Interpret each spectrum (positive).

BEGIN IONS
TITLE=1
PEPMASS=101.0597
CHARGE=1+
55.0548 100 C4H7+ (loss of CH2O2)
56.9653 6
57.0704 5 C4H9+ (loss of CO2)
59.0496 31 C3H7O+ (loss of C2H2O)
72.9374 4
79.0180 4
83.0493 17 C5H7O+ (loss of H2O)
97.0076 11
101.0598 29 precursor
END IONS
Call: [M+H]+ of C5H8O2; best candidate, uncertain: 5-valerolactone, O=C1CCCCO1. Class: Lactones. (p = 0.64). Observed at 0.7 min.
Possible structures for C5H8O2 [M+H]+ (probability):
- 0.64 5-valerolactone, O=C1CCCCO1
- 0.05 Gamma-Valerolactone, CC1CCC(=O)O1
- 0.31 other

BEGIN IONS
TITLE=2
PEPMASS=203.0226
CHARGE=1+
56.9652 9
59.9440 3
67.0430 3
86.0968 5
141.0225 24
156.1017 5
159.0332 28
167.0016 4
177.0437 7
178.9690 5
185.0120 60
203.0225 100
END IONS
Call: Reads as calcium adduct ion (CaC6H11O5+). (p = 0.80). Observed at 0.7 min.

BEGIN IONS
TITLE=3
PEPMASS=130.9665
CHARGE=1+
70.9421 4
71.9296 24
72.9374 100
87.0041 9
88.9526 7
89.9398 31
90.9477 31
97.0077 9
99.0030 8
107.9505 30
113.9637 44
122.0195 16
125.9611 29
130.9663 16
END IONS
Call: Likely inorganic or metal-containing ion. (p = 0.80). Observed at 2.1 min.

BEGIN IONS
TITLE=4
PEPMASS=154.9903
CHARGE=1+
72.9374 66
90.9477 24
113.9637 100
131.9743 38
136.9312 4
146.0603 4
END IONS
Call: Likely inorganic or metal-containing ion. (p = 0.80). Observed at 1.2 min.

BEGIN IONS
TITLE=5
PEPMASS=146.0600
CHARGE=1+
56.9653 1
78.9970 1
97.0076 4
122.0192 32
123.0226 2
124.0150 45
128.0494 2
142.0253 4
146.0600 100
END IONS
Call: Ion formula C9H8NO+; adduct and structure open. Observed at 1.0 min.

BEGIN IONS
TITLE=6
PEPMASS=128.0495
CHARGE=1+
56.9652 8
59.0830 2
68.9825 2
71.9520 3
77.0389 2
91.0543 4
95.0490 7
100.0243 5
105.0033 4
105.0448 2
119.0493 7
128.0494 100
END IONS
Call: Ion formula C9H6N+; adduct and structure open. Another ion of the same compound would help confirm this. Observed at 1.0 min.

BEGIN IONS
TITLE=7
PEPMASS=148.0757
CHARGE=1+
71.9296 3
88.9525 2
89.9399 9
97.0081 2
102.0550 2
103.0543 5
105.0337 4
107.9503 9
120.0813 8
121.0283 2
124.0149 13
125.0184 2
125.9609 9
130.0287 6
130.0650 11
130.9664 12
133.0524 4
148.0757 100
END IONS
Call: Ion C9H10NO+, likely [M+H]+ of C9H9NO; structure open. Observed at 0.9 min.

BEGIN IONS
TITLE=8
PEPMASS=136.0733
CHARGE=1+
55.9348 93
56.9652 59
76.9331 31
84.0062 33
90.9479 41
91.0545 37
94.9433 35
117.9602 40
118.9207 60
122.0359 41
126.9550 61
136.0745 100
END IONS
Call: Likely inorganic or metal-containing ion. A better scan would help confirm this. (p = 0.78). Observed at 0.9 min.

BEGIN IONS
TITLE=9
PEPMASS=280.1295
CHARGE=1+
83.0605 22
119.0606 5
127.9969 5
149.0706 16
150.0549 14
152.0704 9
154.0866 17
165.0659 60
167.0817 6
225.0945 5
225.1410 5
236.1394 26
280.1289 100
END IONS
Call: Mass differences fit CO2 to 236.1394. Small ions: 167.0817 C8H11N2O2+, 154.0866 C8H12NO2+, 152.0704 C8H10NO2+, 119.0606 C7H7N2+, 83.0605 C4H7N2+. Ranked ion formulas (unconfirmed): C13H18N3O4+ (score 0.43, explains 84%). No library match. Observed at 2.1 min.

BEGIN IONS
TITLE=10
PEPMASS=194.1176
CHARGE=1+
58.0656 21 C3H8N+
84.9598 6
107.0491 4 C7H7O+ (loss of C4H9NO)
135.0441 63 C8H7O2+ (loss of C3H9N)
136.0473 4
188.9248 3
194.1176 100 precursor
END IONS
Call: [M]+ of C11H16NO2; best candidate, uncertain: (4-carboxyphenyl)methyl-trimethylazanium, C[N+](C)(C)Cc1ccc(C(=O)O)cc1. (p = 0.57). Observed at 1.6 min.
Possible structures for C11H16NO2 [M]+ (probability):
- 0.57 (4-carboxyphenyl)methyl-trimethylazanium, C[N+](C)(C)Cc1ccc(C(=O)O)cc1
- 0.06 (3-carboxyphenyl)methyl-trimethylazanium, C[N+](C)(C)Cc1cccc(C(=O)O)c1
- 0.37 other

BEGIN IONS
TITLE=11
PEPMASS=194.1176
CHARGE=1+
58.0656 20 C3H8N+
84.9599 5
105.0703 3 C8H9+ (loss of C3H7NO2)
107.0490 4 C7H7O+ (loss of C4H9NO)
135.0440 62 C8H7O2+ (loss of C3H9N)
138.0661 2
170.9133 4
188.9243 7
194.1176 100 precursor
END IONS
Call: [M]+ of C11H16NO2; best candidate, uncertain: (4-carboxyphenyl)methyl-trimethylazanium, C[N+](C)(C)Cc1ccc(C(=O)O)cc1. (p = 0.56). Observed at 1.1 min.
Possible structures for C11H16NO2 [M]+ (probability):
- 0.56 (4-carboxyphenyl)methyl-trimethylazanium, C[N+](C)(C)Cc1ccc(C(=O)O)cc1
- 0.06 (3-carboxyphenyl)methyl-trimethylazanium, C[N+](C)(C)Cc1cccc(C(=O)O)c1
- 0.38 other

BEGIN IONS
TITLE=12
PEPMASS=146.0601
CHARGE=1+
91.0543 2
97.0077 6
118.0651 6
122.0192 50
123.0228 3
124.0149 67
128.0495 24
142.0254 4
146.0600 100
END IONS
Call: Ion formula C9H8NO+; adduct and structure open. Observed at 2.0 min.

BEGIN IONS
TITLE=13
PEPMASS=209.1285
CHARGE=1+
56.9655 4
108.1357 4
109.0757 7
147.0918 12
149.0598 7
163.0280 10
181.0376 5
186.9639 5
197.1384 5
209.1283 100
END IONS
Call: Best ion formula, uncertain: C11H17N2O2+. Observed at 1.0 min.

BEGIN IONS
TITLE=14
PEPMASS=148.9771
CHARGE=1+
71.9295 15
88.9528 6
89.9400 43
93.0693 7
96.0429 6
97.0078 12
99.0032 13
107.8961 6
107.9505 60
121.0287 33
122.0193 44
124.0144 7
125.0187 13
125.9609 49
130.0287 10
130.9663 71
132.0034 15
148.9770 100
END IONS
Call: Likely inorganic or metal-containing ion. (p = 0.80). Observed at 1.4 min.

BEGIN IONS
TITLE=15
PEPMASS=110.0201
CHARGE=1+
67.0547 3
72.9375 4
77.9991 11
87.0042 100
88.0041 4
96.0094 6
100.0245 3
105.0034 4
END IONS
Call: Reads as magnesium adduct ion (MgC2H4N3O+). A better scan would help confirm this. (p = 0.90). Observed at 2.2 min.

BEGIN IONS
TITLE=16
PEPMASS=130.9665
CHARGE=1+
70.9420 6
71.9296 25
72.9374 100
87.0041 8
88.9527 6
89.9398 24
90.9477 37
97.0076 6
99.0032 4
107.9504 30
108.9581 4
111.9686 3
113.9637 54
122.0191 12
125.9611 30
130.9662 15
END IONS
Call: Likely inorganic or metal-containing ion. (p = 0.80). Observed at 1.6 min.

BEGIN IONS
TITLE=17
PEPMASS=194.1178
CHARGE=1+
58.0656 19 C3H8N+
84.9598 6
107.0490 5 C7H7O+ (loss of C4H9NO)
135.0440 72 C8H7O2+ (loss of C3H9N)
136.0472 4
194.1176 100 precursor
END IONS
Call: [M]+ of C11H16NO2; best candidate, uncertain: (4-carboxyphenyl)methyl-trimethylazanium, C[N+](C)(C)Cc1ccc(C(=O)O)cc1. (p = 0.57). Observed at 2.1 min.
Possible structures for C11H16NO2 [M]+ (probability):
- 0.57 (4-carboxyphenyl)methyl-trimethylazanium, C[N+](C)(C)Cc1ccc(C(=O)O)cc1
- 0.06 (3-carboxyphenyl)methyl-trimethylazanium, C[N+](C)(C)Cc1cccc(C(=O)O)c1
- 0.37 other

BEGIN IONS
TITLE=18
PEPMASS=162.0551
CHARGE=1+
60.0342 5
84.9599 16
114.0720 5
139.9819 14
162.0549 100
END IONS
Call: Best ion formula, uncertain: C9H8NO2+. A better scan would help confirm this. Observed at 2.1 min.

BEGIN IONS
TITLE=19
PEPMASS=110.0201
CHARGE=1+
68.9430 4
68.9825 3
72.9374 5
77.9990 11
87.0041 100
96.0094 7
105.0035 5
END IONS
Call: Reads as magnesium adduct ion (MgC2H4N3O+). (p = 0.92). Observed at 1.2 min.

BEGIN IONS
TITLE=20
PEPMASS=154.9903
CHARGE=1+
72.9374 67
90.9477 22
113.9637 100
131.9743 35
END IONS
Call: Likely inorganic or metal-containing ion. (p = 0.80). Observed at 1.8 min.

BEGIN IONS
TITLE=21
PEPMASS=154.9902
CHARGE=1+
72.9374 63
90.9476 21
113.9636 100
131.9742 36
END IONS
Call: Likely inorganic or metal-containing ion. (p = 0.80). Observed at 2.3 min.

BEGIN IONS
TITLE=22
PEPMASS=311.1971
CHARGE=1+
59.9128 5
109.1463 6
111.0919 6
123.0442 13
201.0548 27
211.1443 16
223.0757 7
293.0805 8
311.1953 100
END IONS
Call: Small ions: 123.0442 C7H7O2+, 111.0919 C6H11N2+. No formula scored well. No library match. Observed at 2.2 min.

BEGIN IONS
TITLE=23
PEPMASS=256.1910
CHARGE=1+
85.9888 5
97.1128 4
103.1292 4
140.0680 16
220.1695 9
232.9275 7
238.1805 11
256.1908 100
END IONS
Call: Best ion formula, uncertain: C14H26NO3+. Observed at 2.0 min.

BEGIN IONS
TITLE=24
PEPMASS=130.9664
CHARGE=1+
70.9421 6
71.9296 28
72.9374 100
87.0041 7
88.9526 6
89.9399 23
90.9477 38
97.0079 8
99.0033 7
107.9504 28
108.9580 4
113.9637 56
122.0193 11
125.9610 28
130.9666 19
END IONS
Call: Likely inorganic or metal-containing ion. (p = 0.80). Observed at 1.1 min.

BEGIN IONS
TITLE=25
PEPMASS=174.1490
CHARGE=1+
58.9411 6
69.0702 13 C5H9+
93.0700 9 C7H9+ (loss of C2H11NO2)
121.1011 10 C9H13+ (loss of 2 H2O + NH3)
146.0599 98
148.9773 11
156.1382 100 C9H18NO+ (loss of H2O)
174.1487 44 precursor
END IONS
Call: [M+H]+ of C9H19NO2; best candidate, uncertain: 9-aminononanoic acid, NCCCCCCCCC(=O)O. (p = 0.64). Observed at 1.8 min.
Possible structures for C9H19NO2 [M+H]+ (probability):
- 0.64 9-aminononanoic acid, NCCCCCCCCC(=O)O
- 0.36 other

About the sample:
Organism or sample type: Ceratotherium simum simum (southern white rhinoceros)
Mass spectrometer: Q Exactive
Run details: extract: methanol-water (1:1); sex: female; setting: zoo; material: feces; method: C18 reverse phase, positive ESI, Q Exactive; health: healthy; latitude and longitude as deposited: 32.88 N, 117.23 W
Project: SD Zoo - Rhino fecal samples 2019
